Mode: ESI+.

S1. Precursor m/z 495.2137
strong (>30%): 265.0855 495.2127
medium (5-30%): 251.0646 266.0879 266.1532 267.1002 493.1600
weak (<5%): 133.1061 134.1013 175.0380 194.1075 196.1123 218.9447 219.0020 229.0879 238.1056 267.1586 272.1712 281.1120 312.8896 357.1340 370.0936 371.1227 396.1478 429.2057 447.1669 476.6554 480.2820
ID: Ion formula probably C27H31N2O7+. Elutes at 7.4 min.
Peak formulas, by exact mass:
  175.0380 C10H7O3+
  196.1123 C14H14N+
  265.0855 C17H13O3+
  266.1532 C18H20NO+
  281.1120 C13H17N2O5+
  357.1340 C20H21O6+ loss of C7H10N2O
  371.1227 C19H19N2O6+ loss of C8H12O
  495.2127 C27H31N2O7+ precursor

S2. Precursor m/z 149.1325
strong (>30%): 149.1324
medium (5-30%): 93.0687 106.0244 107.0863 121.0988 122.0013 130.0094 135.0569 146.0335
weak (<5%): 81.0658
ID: The ion is C11H17+. A better scan would help confirm this. Elutes at 4.7 min.

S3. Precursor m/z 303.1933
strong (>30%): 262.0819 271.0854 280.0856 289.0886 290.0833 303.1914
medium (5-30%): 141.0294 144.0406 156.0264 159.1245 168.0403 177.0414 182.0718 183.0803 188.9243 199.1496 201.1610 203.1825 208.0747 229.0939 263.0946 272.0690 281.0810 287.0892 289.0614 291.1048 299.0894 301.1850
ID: Unassigned. Elutes at 7.7 min.

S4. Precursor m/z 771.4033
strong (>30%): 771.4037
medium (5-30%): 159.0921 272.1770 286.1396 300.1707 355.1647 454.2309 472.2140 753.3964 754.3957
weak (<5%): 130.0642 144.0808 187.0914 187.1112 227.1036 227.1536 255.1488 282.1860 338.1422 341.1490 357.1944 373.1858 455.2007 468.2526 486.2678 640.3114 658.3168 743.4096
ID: Fragments with one fitting formula: 159.0921 C10H11N2+, 144.0808 C10H10N+. Commonly read as 159.0921 (tryptophan immonium), though other structures fit. Elutes at 4.5 min.

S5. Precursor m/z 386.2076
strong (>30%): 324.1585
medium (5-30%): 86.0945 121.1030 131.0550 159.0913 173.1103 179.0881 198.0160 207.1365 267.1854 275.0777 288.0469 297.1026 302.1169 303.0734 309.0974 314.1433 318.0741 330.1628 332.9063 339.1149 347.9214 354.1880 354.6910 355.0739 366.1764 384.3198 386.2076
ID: Ion formula probably C21H28N3O4+. Elutes at 4.5 min.
Peak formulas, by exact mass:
  159.0913 C10H11N2+
  267.1854 C18H23N2+ loss of C3H5NO4
  324.1585 C20H22NO3+ loss of CH6N2O
  386.2076 C21H28N3O4+ precursor

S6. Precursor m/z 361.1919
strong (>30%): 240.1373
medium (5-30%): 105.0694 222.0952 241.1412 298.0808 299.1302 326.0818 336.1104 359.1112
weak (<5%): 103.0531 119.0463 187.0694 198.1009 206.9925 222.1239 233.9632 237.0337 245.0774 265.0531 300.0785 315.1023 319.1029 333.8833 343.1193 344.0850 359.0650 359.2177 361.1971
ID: Ion formula probably C23H25N2O2+. Elutes at 4.0 min.
Peak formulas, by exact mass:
  105.0694 C8H9+
  240.1373 C16H18NO+ loss of C7H7NO

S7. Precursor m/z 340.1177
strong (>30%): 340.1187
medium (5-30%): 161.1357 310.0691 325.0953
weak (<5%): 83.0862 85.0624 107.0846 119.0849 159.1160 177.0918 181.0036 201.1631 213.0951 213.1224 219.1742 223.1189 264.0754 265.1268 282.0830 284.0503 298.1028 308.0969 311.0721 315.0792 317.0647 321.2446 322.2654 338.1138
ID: Ion formula probably C19H18NO5+. A better scan would help confirm this. Elutes at 6.0 min.

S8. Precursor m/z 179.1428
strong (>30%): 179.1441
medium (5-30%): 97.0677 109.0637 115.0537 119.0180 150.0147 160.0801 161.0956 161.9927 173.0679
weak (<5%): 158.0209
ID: Ion formula probably C12H19O+. A better scan would help confirm this. Elutes at 5.3 min.

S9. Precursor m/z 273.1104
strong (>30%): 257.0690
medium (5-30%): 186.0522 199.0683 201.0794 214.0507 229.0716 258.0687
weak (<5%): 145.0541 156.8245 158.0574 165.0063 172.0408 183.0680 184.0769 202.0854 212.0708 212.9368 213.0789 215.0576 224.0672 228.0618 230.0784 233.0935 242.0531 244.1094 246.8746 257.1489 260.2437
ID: Ion formula probably C14H18NaO4+. Another ion of the same compound would help confirm this. Elutes at 4.9 min.

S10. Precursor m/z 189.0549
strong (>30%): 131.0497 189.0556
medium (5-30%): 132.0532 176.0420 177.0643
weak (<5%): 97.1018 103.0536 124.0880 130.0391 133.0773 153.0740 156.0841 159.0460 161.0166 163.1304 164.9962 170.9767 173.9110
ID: C11H9O3+; most likely C11H8O3 as [M+H]+. No structure assigned. Elutes at 7.0 min.
Structure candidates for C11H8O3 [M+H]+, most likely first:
  benzo[g][1,3]benzodioxol-7-ol, Oc1ccc2c3c(ccc2c1)OCO3 9%
  benzo[f][1,3]benzodioxol-4-ol, Oc1c2c(cc3ccccc13)OCO2 7%
  benzo[f][1,3]benzodioxol-5-ol, Oc1cccc2cc3c(cc12)OCO3 4%
  something else 80%
Peak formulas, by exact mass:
  103.0536 C8H7+ loss of C3H2O3
  131.0497 C9H7O+ loss of C2H2O2
  189.0556 C11H9O3+ precursor

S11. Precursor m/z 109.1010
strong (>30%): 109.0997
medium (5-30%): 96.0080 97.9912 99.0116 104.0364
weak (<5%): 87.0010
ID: Ion formula probably C8H13+. Possibly formed in the source. Elutes at 7.0 min.

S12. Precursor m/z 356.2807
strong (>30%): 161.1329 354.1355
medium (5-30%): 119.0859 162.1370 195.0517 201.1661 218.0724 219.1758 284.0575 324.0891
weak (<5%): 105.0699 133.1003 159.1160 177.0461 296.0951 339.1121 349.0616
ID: Ion formula probably C20H38NO4+. Elutes at 6.7 min.
Peak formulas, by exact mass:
  105.0699 C8H9+
  119.0859 C9H11+
  161.1329 C12H17+ loss of C8H21NO4

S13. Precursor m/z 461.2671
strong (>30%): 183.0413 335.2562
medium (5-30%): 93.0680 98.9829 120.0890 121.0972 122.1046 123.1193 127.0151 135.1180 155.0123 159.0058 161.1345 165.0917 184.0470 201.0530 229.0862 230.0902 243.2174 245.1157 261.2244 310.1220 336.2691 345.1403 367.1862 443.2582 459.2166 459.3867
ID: C23H42O7P+; most likely C23H41O7P as [M+H]+. No structure assigned. Elutes at 7.5 min.

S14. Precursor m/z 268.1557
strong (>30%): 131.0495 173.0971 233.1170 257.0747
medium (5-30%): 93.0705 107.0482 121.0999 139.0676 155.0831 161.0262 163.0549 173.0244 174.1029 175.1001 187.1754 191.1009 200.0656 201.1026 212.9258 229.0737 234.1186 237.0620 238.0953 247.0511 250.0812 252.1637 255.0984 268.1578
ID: Ion formula probably C14H22NO4+. A better scan would help confirm this. Elutes at 5.0 min.

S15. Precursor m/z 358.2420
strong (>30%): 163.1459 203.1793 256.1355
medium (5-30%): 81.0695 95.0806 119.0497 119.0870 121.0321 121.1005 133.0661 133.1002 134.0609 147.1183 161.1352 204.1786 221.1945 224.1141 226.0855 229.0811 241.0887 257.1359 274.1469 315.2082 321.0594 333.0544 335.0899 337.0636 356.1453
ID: Ion formula probably C19H36NO3S+. Elutes at 7.1 min.
Peak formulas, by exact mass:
  81.0695 C6H9+
  119.0497 C8H7O+
  121.0321 C4H9O2S+
  121.1005 C9H13+
  133.1002 C10H13+
  134.0609 C8H8NO+
  161.1352 C9H21S+ loss of C10H15NO3
  203.1793 C15H23+ loss of C4H13NO3S
  204.1786 C11H26NS+ loss of C8H10O3
  256.1355 C13H22NO2S+ loss of C6H14O
  274.1469 C13H24NO3S+ loss of C6H12

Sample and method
Sample origin: Citrus sinensis
MS platform: maXis 4G
Study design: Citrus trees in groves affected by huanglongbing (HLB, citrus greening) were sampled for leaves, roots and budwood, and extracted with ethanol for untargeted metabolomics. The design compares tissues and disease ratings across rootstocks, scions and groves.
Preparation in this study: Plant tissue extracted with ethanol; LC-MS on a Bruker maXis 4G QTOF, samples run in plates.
Genotype: rootstock: Sour Orange
Hlb disease rating: 2
Strain: Parson Brown
Material: Roots
Health: Survivor
Data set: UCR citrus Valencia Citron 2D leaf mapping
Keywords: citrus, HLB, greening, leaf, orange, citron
